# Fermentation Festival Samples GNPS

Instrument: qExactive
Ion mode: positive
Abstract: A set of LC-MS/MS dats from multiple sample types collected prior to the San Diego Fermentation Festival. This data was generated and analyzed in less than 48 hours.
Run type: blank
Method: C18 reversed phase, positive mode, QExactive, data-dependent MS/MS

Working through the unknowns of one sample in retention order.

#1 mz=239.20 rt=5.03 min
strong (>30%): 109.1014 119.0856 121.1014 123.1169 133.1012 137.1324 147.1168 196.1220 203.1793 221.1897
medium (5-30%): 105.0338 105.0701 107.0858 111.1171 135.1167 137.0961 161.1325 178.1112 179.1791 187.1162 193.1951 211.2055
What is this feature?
By mass alone: 137.1324 C10H17+, 137.0961 C9H13O+, 135.1167 C10H15+, 123.1169 C9H15+, 111.1171 C8H15+, 109.1014 C8H13+, 107.0858 C8H11+. Formula: undetermined. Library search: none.

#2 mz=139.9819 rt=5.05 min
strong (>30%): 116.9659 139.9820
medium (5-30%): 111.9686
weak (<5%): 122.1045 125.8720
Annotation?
Likely inorganic or metal-containing ion. Confidence 0.65.

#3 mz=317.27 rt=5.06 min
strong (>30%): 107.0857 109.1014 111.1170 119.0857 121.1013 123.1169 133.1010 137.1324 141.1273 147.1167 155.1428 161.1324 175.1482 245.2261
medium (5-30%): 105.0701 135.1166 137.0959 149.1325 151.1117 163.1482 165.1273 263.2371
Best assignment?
By mass alone: 111.1170 C8H15+, 109.1014 C8H13+, 107.0857 C8H11+, 105.0701 C8H9+. Formula: undetermined. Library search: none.

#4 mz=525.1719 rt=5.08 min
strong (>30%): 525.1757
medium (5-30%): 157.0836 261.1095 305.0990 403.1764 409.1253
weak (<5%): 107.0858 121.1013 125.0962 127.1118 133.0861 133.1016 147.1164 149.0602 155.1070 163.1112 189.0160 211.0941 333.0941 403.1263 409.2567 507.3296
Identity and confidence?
By mass alone: 125.0962 C8H13O+. Formula: undetermined. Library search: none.

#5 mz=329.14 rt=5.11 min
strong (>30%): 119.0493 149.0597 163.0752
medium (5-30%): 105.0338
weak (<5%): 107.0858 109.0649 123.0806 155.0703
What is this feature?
Formula: undetermined. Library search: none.

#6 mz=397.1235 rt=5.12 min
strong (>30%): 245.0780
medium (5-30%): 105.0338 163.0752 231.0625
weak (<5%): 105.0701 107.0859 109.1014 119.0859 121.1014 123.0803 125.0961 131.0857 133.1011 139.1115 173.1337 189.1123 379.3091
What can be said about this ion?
Formula: undetermined. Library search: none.

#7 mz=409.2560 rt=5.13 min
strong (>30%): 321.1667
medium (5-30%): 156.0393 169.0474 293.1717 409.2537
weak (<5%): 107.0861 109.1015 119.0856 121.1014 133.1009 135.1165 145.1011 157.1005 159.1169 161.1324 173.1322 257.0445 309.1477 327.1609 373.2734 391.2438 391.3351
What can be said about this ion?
Formula: undetermined. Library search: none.

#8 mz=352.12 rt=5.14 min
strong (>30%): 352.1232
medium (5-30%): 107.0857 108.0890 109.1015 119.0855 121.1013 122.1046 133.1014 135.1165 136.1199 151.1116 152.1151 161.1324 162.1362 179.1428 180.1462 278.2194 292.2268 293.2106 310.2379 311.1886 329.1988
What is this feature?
By mass alone: 161.1324 C12H17+, 135.1165 C10H15+, 133.1014 C10H13+, 119.0855 C9H11+, 109.1015 C8H13+, 107.0857 C8H11+. Formula: undetermined. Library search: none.

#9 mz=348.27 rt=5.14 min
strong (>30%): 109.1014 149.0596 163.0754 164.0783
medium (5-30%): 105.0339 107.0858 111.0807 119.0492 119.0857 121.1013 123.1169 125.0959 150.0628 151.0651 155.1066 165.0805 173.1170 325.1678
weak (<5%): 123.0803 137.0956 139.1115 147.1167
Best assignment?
By mass alone: 123.1169 C9H15+, 119.0857 C9H11+, 111.0807 C7H11O+, 109.1014 C8H13+, 107.0858 C8H11+. Formula: undetermined. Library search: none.

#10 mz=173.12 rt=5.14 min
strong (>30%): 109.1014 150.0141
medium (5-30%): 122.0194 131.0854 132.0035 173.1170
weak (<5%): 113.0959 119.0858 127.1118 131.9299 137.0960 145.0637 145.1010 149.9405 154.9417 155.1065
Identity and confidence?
By mass alone: 131.0854 C10H11+. Formula: undetermined. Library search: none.

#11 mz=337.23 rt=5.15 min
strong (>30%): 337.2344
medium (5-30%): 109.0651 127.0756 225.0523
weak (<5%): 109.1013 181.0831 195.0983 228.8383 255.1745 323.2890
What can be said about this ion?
By mass alone: 127.0756 C7H11O2+, 109.1013 C8H13+, 109.0651 C7H9O+. Formula: undetermined. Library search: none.

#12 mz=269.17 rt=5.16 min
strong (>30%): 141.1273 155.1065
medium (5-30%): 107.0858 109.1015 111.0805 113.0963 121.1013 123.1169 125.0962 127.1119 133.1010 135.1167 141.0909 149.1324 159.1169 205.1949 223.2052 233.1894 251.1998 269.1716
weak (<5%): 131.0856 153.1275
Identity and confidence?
By mass alone: 149.1324 C11H17+, 135.1167 C10H15+, 133.1010 C10H13+, 127.1119 C8H15O+, 125.0962 C8H13O+, 123.1169 C9H15+, 113.0963 C7H13O+, 111.0805 C7H11O+, 109.1015 C8H13+, 107.0858 C8H11+. Formula: undetermined. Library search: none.

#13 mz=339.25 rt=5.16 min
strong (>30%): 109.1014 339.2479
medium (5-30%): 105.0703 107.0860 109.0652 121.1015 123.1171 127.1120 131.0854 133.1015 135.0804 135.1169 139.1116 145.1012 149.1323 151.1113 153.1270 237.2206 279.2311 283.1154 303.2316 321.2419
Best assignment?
By mass alone: 135.1169 C10H15+, 135.0804 C9H11O+, 133.1015 C10H13+, 131.0854 C10H11+, 127.1120 C8H15O+, 123.1171 C9H15+, 109.1014 C8H13+, 109.0652 C7H9O+, 107.0860 C8H11+, 105.0703 C8H9+. Formula: undetermined. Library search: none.

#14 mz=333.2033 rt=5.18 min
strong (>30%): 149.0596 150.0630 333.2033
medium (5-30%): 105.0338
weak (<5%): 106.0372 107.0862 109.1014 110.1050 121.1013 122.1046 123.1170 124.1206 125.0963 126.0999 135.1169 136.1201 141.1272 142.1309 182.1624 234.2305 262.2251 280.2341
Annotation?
By mass alone: 109.1014 C8H13+, 107.0862 C8H11+. Formula: undetermined. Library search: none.

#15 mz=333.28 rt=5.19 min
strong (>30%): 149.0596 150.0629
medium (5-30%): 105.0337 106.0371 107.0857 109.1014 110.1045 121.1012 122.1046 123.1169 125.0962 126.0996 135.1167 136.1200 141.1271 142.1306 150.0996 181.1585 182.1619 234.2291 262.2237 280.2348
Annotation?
By mass alone: 135.1167 C10H15+, 125.0962 C8H13O+, 123.1169 C9H15+, 109.1014 C8H13+, 107.0857 C8H11+. Formula: undetermined. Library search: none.

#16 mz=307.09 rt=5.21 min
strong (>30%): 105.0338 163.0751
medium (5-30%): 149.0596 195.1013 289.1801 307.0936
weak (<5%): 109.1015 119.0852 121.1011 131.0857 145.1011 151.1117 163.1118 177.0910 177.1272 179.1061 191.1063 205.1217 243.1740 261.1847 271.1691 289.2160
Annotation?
Formula: undetermined. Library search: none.

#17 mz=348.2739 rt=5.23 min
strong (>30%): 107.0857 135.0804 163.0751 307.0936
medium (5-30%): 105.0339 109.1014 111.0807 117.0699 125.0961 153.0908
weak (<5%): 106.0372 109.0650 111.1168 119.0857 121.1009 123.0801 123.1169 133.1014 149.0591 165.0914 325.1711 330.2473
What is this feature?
By mass alone: 135.0804 C9H11O+, 125.0961 C8H13O+, 117.0699 C9H9+, 111.0807 C7H11O+, 109.1014 C8H13+, 107.0857 C8H11+. Formula: undetermined. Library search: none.

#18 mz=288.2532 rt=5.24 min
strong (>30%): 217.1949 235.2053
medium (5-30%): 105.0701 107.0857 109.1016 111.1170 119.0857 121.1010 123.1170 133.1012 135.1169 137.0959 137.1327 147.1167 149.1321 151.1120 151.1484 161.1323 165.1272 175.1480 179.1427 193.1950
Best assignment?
By mass alone: 111.1170 C8H15+. Formula: undetermined. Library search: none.

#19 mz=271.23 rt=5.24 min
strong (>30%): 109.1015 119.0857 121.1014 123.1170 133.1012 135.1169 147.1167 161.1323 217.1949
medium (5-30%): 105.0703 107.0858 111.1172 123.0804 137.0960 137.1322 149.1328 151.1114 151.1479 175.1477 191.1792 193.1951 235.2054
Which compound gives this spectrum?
Formula: undetermined. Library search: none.

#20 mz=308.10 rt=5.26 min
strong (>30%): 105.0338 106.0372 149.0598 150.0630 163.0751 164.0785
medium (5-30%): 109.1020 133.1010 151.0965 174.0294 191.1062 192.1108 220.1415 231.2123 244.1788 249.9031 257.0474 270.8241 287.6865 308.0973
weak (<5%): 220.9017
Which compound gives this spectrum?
By mass alone: 133.1010 C10H13+. Formula: undetermined. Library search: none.

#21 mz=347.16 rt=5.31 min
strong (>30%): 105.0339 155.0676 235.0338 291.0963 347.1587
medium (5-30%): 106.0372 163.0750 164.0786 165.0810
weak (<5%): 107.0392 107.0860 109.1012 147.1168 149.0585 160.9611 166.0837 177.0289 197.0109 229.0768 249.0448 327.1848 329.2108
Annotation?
Formula: undetermined. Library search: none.

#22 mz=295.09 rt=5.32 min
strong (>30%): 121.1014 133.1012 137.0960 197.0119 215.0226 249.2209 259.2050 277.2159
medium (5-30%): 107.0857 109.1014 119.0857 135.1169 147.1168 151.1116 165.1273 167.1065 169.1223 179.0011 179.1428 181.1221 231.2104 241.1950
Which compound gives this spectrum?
Formula: undetermined. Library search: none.
